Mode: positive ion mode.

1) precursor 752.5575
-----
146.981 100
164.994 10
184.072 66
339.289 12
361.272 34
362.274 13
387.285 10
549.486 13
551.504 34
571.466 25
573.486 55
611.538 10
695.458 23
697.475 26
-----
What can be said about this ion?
Composition C43H79NO7P+; not identified further. Likely class: Glycerophospholipids. This scan alone may not settle the call. (p = 0.92). RT 639 s.
Peaks:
- m/z 164.994 C4H6O5P+
- m/z 339.289 C21H39O3+
- m/z 361.272 C23H37O3+
- m/z 549.486 C35H65O4+
- m/z 551.504 C35H67O4+
- m/z 573.486 C37H65O4+
- m/z 611.538 C41H71O3+

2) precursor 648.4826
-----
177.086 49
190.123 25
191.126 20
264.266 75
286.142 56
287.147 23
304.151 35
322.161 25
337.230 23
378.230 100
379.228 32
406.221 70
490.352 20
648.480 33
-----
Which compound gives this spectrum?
Ion formula probably C38H66NO7+. This scan alone may not settle the call. (p = 0.74). RT 657 s.
Peaks:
- m/z 190.123 C12H16NO+
- m/z 191.126 C9H19O4+
- m/z 264.266 C18H34N+
- m/z 286.142 C17H20NO3+
- m/z 378.230 C21H32NO5+
- m/z 406.221 C22H32NO6+
- m/z 490.352 C29H48NO5+
- m/z 648.480 C38H66NO7+ (precursor)

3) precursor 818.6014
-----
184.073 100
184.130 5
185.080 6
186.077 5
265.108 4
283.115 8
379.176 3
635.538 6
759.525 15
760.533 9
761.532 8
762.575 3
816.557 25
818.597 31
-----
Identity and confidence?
C48H85NO7P+; most likely C48H84NO7P as [M+H]+. No structure assigned. Likely class: Glycerophospholipids. (p = 0.81). RT 655 s.
Peaks:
- m/z 185.080 C9H13O4+
- m/z 759.525 C45H76O7P+ (C3H9N lost)
- m/z 818.597 C48H85NO7P+ (precursor)

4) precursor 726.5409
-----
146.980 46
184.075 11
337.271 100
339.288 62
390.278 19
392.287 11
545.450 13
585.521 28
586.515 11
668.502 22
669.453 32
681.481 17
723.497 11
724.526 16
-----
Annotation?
Ion formula probably C41H77NO7P+. (p = 0.75). RT 650 s.
Peaks:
- m/z 337.271 C21H37O3+
- m/z 339.288 C21H39O3+
- m/z 585.521 C39H69O3+
- m/z 586.515 C38H68NO3+
- m/z 668.502 C38H71NO6P+ (C3H6O lost)
- m/z 681.481 C39H70O7P+ (C2H7N lost)

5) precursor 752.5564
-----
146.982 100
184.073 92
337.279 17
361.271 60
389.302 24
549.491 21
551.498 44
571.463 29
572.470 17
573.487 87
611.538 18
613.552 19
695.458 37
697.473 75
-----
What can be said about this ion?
Ion formula probably C43H79NO7P+. Likely class: Glycerophospholipids. This scan alone may not settle the call. (p = 0.82). RT 646 s.
Peaks:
- m/z 361.271 C23H37O3+
- m/z 389.302 C25H41O3+
- m/z 573.487 C37H65O4+
- m/z 611.538 C41H71O3+
- m/z 613.552 C41H73O3+

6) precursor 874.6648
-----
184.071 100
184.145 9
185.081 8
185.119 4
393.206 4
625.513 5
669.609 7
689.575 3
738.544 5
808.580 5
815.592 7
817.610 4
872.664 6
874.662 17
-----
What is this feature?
Likely the lipid PC O-44:7 (C52H92NO7P, [M+H]+). This scan alone may not settle the call. (p = 0.71). RT 644 s.
Peaks:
- m/z 185.081 C9H13O4+
- m/z 738.544 C42H77NO7P+
- m/z 815.592 C49H84O7P+ (C3H9N lost)
- m/z 874.662 C52H93NO7P+ (precursor)

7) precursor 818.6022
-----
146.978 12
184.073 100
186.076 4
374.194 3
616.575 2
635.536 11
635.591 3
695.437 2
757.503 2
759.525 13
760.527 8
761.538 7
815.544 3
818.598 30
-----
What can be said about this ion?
C48H85NO7P+; most likely C48H84NO7P as [M+H]+. No structure assigned. Likely class: Glycerophospholipids. (p = 0.80). RT 644 s.
Peaks:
- m/z 759.525 C45H76O7P+ (C3H9N lost)
- m/z 760.527 C44H75NO7P+ (C4H10 lost)
- m/z 818.598 C48H85NO7P+ (precursor)

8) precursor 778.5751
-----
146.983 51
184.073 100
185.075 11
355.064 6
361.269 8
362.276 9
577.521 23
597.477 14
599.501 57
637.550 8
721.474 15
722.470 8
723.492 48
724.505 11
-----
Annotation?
Ion formula probably C45H81NO7P+. This scan alone may not settle the call. (p = 0.74). RT 646 s.
Peaks:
- m/z 146.983 C4H4O4P+
- m/z 577.521 C37H69O4+
- m/z 599.501 C39H67O4+

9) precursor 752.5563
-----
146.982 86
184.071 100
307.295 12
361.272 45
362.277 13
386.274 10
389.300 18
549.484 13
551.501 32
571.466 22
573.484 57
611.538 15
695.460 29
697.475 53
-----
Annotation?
Composition C43H79NO7P+; not identified further. This scan alone may not settle the call. RT 644 s.

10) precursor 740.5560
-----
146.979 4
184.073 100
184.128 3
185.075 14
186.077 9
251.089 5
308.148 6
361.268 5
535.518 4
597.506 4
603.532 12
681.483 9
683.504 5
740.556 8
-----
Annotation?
Likely the lipid PC O-34:4 (C42H78NO7P, [M+H]+). (p = 0.75). RT 667 s.
Peaks:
- m/z 603.532 C39H71O4+
- m/z 681.483 C39H70O7P+ (C3H9N lost)
- m/z 683.504 C39H72O7P+ (C3H7N lost)
- m/z 740.556 C42H79NO7P+ (precursor)

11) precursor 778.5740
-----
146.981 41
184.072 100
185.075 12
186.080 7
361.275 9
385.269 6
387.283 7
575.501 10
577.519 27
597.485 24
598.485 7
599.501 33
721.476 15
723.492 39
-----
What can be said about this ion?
C45H81NO7P+; most likely C45H80NO7P as [M+H]+. No structure assigned. (p = 0.72). RT 650 s.
Peaks:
- m/z 361.275 C23H37O3+
- m/z 385.269 C18H42O6P+
- m/z 575.501 C37H67O4+
- m/z 577.519 C37H69O4+
- m/z 599.501 C39H67O4+

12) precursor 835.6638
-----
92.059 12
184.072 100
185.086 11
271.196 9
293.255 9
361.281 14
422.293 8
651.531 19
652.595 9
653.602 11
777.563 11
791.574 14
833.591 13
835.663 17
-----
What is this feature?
Ion formula probably C49H92N2O6P+. Likely class: Sphingolipids. (p = 0.62). RT 647 s.

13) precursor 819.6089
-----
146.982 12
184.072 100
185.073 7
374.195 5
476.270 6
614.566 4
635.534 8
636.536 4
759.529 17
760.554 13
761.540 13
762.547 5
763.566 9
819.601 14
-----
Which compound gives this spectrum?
Tentatively the lipid PC O-40:7 (C48H84NO7P, [M+H]+). What was isolated is the M+1 isotope of that ion. (p = 0.60). RT 640 s.

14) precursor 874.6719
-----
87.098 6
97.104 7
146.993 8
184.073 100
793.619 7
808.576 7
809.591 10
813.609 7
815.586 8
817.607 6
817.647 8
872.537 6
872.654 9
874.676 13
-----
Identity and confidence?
Tentatively the lipid PC O-44:7 (C52H92NO7P, [M+H]+). This scan alone may not settle the call. (p = 0.70). RT 647 s.
Peaks:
- m/z 813.609 C50H86O6P+ (C2H7NO lost)
- m/z 815.586 C49H84O7P+ (C3H9N lost)
- m/z 817.607 C49H86O7P+ (C3H7N lost)
- m/z 817.647 C50H90O6P+ (C2H3NO lost)
- m/z 874.676 C52H93NO7P+ (precursor)

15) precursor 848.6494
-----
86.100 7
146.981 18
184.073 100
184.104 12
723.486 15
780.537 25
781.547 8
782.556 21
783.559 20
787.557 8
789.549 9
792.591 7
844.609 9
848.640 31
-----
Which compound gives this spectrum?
Likely the lipid PC O-42:6 (C50H90NO7P, [M+H]+). RT 678 s.

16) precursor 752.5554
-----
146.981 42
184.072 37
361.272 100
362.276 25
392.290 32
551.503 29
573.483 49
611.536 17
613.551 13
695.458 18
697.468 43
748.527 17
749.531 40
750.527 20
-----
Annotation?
Ion formula probably C43H79NO7P+. Likely class: Glycerophospholipids. (p = 0.75). RT 675 s.
Peaks:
- m/z 361.272 C23H37O3+
- m/z 392.290 C20H43NO4P+
- m/z 551.503 C35H67O4+
- m/z 611.536 C41H71O3+

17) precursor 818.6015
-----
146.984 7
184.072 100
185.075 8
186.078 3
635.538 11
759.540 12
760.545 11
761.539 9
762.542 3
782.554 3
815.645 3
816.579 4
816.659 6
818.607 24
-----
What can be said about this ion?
C48H85NO7P+; most likely C48H84NO7P as [M+H]+. No structure assigned. Likely class: Glycerophospholipids. (p = 0.80). RT 643 s.
Peaks:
- m/z 146.984 C4H4O4P+
- m/z 761.539 C45H78O7P+ (C3H7N lost)
- m/z 818.607 C48H85NO7P+ (precursor)

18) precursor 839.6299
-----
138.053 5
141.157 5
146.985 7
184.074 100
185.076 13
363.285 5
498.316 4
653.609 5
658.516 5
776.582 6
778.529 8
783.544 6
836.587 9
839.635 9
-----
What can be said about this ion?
Ion formula probably C47H88N2O8P+. This scan alone may not settle the call. (p = 0.69). RT 630 s.
Peaks:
- m/z 146.985 C4H4O4P+
- m/z 363.285 C18H39N2O5+
- m/z 498.316 C23H49NO8P+

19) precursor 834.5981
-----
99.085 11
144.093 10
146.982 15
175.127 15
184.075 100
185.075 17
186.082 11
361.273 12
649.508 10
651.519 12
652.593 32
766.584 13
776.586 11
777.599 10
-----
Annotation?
Likely the lipid PC 40:6 (C48H84NO8P, [M+H]+). (p = 0.75). RT 642 s.
Peaks:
- m/z 361.273 C23H37O3+
- m/z 776.586 C46H83NO6P+ (C2H2O2 lost)

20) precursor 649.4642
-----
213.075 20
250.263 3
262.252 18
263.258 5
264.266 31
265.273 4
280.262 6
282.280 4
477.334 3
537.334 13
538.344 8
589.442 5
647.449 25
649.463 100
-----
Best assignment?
Ion formula probably C38H65O8+. This scan alone may not settle the call. RT 671 s.

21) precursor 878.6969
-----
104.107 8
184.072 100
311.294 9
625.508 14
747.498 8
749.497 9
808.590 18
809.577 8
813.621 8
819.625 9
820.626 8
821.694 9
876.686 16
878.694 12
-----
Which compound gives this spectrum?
C52H97NO7P+; most likely C52H96NO7P as [M+H]+. No structure assigned. Likely class: Glycerophospholipids. (p = 0.75). RT 681 s.
Peaks:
- m/z 104.107 C5H14NO+
- m/z 311.294 C20H39O2+
- m/z 819.625 C49H88O7P+ (C3H9N lost)
- m/z 820.626 C48H87NO7P+ (C4H10 lost)
- m/z 878.694 C52H97NO7P+ (precursor)

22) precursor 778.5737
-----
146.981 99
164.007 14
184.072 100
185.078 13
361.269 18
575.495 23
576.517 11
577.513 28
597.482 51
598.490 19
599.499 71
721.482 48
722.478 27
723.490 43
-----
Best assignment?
Ion formula probably C45H81NO7P+. RT 682 s.
Peaks:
- m/z 598.490 C35H69NO4P+
- m/z 599.499 C39H67O4+

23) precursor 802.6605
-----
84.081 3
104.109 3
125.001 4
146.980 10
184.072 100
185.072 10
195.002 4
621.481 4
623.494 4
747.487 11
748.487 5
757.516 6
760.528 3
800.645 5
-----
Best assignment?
Ion formula probably C46H93NO7P+. Likely class: Glycerophospholipids. This scan alone may not settle the call. (p = 0.71). RT 674 s.
Peaks:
- m/z 621.481 C34H70O7P+
- m/z 623.494 C34H72O7P+

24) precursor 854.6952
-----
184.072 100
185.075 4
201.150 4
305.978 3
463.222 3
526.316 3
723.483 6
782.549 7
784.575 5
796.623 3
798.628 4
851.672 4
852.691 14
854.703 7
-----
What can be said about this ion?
C50H97NO7P+; most likely C50H96NO7P as [M+H]+. No structure assigned. (p = 0.78). RT 667 s.

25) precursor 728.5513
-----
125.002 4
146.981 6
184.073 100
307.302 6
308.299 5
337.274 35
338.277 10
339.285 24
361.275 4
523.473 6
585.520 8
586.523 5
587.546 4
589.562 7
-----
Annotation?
C41H79NO7P+; most likely C41H78NO7P as [M+H]+. No structure assigned. This scan alone may not settle the call. (p = 0.88). RT 656 s.
Peaks:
- m/z 337.274 C21H37O3+
- m/z 339.285 C21H39O3+
- m/z 523.473 C33H63O4+

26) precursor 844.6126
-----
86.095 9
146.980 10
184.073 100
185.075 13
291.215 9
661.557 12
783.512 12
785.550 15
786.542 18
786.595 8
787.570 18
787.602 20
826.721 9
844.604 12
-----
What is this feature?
Ion formula probably C50H87NO7P+. This scan alone may not settle the call. (p = 0.59). RT 654 s.
Peaks:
- m/z 86.095 C5H12N+
- m/z 785.550 C47H78O7P+ (C3H9N lost)
- m/z 786.542 C46H77NO7P+ (C4H10 lost)
- m/z 787.602 C48H84O6P+ (C2H3NO lost)

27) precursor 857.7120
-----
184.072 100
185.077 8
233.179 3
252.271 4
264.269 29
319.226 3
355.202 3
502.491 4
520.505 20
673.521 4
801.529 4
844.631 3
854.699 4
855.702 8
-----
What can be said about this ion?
Ion formula probably C50H99NO7P+. What was isolated is the M+1 isotope of that ion. (p = 0.51). RT 636 s.

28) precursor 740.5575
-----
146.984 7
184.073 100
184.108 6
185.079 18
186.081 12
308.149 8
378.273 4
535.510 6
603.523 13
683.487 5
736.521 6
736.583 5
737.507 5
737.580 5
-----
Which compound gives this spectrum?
C42H79NO7P+; most likely C42H78NO7P as [M+H]+. No structure assigned. Likely class: Glycerophospholipids. (p = 0.82). RT 669 s.
Peaks:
- m/z 146.984 C4H4O4P+
- m/z 184.108 C6H19NO3P+
- m/z 378.273 C19H41NO4P+

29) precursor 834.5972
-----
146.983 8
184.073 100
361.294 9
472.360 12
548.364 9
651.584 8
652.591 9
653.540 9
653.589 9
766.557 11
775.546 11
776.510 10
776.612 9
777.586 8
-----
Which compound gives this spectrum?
C48H85NO8P+; most likely C48H84NO8P as [M+H]+. No structure assigned. Likely class: Glycerophospholipids. (p = 0.94). RT 635 s.
Peaks:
- m/z 146.983 C4H4O4P+
- m/z 361.294 C20H41O5+
- m/z 651.584 C41H80O3P+
- m/z 653.589 C44H77O3+

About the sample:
Sample origin: Homo sapiens
Instrument: maXis
Preparation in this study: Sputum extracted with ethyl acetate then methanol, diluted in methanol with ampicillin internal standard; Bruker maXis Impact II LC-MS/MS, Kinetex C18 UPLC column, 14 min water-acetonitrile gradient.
This injection: clinical group: cystic fibrosis; extract: ethyl acetate and methanol; material: sputum; method: Bruker maXis Impact II, C18 reversed-phase LC-MS/MS
Project: Longitudinal CF Sputum Samples
Accession: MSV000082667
